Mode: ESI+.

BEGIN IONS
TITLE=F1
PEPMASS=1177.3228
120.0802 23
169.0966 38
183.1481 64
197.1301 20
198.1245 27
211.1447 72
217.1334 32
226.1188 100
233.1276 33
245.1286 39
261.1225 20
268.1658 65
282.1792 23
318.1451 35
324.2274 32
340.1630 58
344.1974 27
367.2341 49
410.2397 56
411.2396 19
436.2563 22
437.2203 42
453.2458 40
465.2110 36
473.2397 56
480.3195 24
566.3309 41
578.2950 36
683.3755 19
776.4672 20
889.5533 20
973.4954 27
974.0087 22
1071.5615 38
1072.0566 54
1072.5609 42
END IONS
By mass alone: 120.0802 C8H10N+. RT 4.8 min.

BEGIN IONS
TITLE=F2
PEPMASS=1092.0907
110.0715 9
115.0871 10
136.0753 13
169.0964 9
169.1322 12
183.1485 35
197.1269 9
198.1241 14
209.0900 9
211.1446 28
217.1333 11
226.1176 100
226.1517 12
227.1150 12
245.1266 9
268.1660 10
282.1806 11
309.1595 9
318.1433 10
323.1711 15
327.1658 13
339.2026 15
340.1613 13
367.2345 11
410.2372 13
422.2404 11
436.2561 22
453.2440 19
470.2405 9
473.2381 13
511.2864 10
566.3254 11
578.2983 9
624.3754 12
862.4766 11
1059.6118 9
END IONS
By mass alone: 115.0871 C5H11N2O+, 110.0715 C5H8N3+. RT 5.0 min.

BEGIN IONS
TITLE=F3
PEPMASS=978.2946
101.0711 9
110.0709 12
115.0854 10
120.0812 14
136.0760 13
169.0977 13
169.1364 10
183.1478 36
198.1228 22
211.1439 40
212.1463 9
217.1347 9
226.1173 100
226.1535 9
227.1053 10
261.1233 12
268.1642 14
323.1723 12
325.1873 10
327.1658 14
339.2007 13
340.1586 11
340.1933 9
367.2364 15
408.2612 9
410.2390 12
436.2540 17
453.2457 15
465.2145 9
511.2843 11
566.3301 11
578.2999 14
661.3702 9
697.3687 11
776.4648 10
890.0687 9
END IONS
By mass alone: 169.0977 C8H13N2O2+, 136.0760 C8H10NO+, 120.0812 C8H10N+, 110.0709 C5H8N3+, 101.0711 C4H9N2O+. RT 5.1 min.

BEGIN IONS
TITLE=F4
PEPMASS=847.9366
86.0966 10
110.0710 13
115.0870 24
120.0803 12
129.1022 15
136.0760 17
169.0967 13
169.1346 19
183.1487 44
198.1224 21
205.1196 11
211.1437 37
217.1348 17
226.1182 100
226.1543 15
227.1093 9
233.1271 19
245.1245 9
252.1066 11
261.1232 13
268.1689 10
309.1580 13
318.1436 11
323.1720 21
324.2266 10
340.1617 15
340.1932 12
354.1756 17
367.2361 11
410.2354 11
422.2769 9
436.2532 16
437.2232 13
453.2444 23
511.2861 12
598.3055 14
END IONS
By mass alone: 136.0760 C8H10NO+, 129.1022 C6H13N2O+, 120.0803 C8H10N+, 115.0870 C5H11N2O+, 110.0710 C5H8N3+, 86.0966 C5H12N+. RT 5.1 min.

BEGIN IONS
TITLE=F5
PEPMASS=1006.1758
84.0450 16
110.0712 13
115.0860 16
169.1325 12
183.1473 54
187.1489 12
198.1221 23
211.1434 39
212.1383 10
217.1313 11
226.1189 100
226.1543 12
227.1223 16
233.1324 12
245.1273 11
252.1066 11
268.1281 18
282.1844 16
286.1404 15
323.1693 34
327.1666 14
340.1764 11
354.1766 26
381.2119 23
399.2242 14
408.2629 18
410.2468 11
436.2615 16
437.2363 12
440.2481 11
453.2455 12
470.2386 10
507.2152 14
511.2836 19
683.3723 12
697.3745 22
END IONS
By mass alone: 115.0860 C5H11N2O+, 110.0712 C5H8N3+, 84.0450 C4H6NO+. RT 5.2 min.

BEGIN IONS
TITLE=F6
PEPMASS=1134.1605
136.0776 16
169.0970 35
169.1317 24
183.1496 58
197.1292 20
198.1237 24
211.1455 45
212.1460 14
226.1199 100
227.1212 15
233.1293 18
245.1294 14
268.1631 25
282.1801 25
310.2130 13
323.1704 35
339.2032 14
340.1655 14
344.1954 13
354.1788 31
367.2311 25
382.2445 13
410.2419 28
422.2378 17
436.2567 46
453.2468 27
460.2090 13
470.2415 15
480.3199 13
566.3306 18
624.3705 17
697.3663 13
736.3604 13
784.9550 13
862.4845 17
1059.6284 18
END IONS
By mass alone: 169.0970 C8H13N2O2+. RT 5.4 min.

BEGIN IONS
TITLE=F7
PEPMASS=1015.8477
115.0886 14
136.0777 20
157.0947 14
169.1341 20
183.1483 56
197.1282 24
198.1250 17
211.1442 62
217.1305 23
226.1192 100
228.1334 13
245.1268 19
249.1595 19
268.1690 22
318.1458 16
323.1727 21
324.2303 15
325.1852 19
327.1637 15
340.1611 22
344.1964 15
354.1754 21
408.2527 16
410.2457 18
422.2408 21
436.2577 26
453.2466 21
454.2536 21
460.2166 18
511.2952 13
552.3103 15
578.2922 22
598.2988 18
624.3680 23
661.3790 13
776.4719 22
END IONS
By mass alone: 169.1341 C9H17N2O+. RT 5.4 min.

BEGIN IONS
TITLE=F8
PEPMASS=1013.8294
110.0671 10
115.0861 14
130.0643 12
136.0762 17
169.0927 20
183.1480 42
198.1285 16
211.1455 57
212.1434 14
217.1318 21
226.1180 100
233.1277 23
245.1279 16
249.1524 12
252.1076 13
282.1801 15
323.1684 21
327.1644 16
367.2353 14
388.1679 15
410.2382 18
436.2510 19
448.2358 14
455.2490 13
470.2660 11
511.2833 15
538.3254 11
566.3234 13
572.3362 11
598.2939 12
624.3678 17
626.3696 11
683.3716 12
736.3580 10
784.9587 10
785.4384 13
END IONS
By mass alone: 136.0762 C8H10NO+, 115.0861 C5H11N2O+. RT 5.5 min.

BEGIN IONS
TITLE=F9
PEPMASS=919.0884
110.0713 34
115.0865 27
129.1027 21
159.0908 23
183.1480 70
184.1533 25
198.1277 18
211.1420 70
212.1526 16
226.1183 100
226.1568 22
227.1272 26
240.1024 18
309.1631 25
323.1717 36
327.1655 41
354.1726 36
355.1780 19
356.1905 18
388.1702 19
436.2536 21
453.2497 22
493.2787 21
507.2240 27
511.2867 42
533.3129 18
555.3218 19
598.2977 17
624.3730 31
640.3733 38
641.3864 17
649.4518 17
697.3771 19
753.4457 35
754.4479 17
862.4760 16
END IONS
By mass alone: 129.1027 C6H13N2O+, 115.0865 C5H11N2O+, 110.0713 C5H8N3+. RT 5.7 min.

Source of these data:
Organism: Homo sapiens
Instrument: maXis
This injection: extract: methanol-water (4:1); material: breast milk; clinical group: healthy; method: positive ESI, C18 RP-UPLC, maXis Impact, 5 uL injection
